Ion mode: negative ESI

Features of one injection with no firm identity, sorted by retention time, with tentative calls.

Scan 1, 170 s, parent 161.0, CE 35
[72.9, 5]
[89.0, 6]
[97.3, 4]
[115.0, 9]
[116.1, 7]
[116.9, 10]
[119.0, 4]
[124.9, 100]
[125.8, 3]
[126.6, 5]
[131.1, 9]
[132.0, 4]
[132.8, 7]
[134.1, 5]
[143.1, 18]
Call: Best ion formula, uncertain: C6H3Cl2O-. This spectrum alone may not be enough to confirm it.

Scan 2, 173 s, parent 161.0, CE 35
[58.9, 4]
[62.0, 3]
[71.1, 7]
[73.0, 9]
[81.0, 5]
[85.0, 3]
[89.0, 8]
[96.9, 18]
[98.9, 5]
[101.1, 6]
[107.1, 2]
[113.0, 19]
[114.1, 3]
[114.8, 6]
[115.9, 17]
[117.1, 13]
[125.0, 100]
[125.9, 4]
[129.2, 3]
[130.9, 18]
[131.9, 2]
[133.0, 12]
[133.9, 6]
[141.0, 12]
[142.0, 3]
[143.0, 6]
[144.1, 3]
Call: Best ion formula, uncertain: C6H3Cl2O-. This spectrum alone may not be enough to confirm it.

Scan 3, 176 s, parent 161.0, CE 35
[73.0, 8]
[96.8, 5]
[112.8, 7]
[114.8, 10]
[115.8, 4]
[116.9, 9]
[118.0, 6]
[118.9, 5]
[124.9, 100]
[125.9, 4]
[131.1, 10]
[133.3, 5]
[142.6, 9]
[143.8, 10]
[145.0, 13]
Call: Best ion formula, uncertain: C6H3Cl2O-. This spectrum alone may not be enough to confirm it.

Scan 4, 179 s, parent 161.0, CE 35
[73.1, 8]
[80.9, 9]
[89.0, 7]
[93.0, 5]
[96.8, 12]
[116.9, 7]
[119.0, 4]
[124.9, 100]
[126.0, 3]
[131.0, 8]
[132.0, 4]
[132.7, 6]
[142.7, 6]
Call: Best ion formula, uncertain: C6H3Cl2O-. This spectrum alone may not be enough to confirm it.

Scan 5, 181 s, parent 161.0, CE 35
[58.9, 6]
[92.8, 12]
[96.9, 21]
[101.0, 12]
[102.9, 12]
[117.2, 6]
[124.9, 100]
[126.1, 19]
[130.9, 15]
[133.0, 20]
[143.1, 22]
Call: Best ion formula, uncertain: C6H3Cl2O-. This spectrum alone may not be enough to confirm it.

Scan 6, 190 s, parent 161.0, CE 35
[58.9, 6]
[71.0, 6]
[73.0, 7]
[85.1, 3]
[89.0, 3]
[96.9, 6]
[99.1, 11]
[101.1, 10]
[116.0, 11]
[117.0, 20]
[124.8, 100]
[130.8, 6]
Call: Best ion formula, uncertain: C6H3Cl2O-. This spectrum alone may not be enough to confirm it.

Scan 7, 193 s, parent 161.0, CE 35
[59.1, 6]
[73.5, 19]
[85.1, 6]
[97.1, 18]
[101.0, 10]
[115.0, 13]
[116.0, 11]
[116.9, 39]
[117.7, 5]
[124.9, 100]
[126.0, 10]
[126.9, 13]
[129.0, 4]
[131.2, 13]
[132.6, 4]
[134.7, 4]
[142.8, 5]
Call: Best ion formula, uncertain: C6H3Cl2O-. This spectrum alone may not be enough to confirm it.

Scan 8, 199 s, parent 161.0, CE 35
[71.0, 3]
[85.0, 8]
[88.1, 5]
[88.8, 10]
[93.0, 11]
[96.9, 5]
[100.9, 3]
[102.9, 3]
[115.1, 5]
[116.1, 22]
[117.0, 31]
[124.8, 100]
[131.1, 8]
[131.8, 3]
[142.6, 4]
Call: Best ion formula, uncertain: C6H3Cl2O-. This spectrum alone may not be enough to confirm it.

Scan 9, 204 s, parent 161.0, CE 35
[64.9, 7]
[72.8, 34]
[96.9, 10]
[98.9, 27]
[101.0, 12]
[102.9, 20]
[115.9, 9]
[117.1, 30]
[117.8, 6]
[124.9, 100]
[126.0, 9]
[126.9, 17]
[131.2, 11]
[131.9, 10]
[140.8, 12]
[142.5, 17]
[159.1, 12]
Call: Best ion formula, uncertain: C6H3Cl2O-. This spectrum alone may not be enough to confirm it.

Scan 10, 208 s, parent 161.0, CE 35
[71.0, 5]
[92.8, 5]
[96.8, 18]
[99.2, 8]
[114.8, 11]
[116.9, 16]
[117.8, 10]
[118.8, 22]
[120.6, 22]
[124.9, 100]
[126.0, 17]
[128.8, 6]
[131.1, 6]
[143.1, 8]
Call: Best ion formula, uncertain: C6H3Cl2O-. This spectrum alone may not be enough to confirm it.

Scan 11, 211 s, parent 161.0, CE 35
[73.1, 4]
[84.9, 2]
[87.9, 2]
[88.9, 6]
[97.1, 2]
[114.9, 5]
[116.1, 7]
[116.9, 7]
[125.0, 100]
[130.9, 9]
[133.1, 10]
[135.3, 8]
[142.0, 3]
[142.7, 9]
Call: Best ion formula, uncertain: C6H3Cl2O-. This spectrum alone may not be enough to confirm it.

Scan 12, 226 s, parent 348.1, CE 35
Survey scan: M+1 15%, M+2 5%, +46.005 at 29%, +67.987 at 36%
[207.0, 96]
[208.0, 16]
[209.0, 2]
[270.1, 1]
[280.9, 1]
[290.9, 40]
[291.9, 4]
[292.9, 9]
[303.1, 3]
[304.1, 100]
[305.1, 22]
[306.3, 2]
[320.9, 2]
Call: [M-H]- of C16H19N3O4S; a weak lead is Ampicillin, CC1(C)SC2C(NC(=O)C(N)c3ccccc3)C(=O)N2C1C(=O)O or something close to it. This spectrum alone may not be enough to confirm it.
Candidates for C16H19N3O4S [M-H]-, with the chance of each: 0.38 Ampicillin, CC1(C)SC2C(NC(=O)C(N)c3ccccc3)C(=O)N2C1C(=O)O; 0.05 CC1(C)SC2CN(NC(=O)Cc3ccccc3)C(=O)N2C1C(=O)O; 0.04 Penicillin T, CC1(C)SC2C(NC(=O)Cc3ccc(N)cc3)C(=O)N2C1C(=O)O; 0.03 cephradine, CC1=C(C(=O)O)N2C(=O)C(NC(=O)C(N)C3=CCC=CC3)C2SC1; 0.50 other

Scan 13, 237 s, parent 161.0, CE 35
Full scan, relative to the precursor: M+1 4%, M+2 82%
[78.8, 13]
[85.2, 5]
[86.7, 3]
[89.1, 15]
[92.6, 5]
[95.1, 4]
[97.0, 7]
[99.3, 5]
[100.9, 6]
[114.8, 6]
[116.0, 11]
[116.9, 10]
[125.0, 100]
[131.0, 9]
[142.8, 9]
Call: Best ion formula, uncertain: C6H3Cl2O-. This spectrum alone may not be enough to confirm it.

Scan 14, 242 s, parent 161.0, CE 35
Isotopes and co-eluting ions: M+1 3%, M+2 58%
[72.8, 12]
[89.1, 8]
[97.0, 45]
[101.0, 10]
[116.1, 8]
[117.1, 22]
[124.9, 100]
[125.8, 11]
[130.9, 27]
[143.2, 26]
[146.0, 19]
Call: Best ion formula, uncertain: C6H3Cl2O-. This spectrum alone may not be enough to confirm it.

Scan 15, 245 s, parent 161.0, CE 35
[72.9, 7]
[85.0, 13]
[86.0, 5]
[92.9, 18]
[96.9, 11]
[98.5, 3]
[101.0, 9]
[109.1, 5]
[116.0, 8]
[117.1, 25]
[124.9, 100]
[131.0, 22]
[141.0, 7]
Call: Best ion formula, uncertain: C6H3Cl2O-. This spectrum alone may not be enough to confirm it.
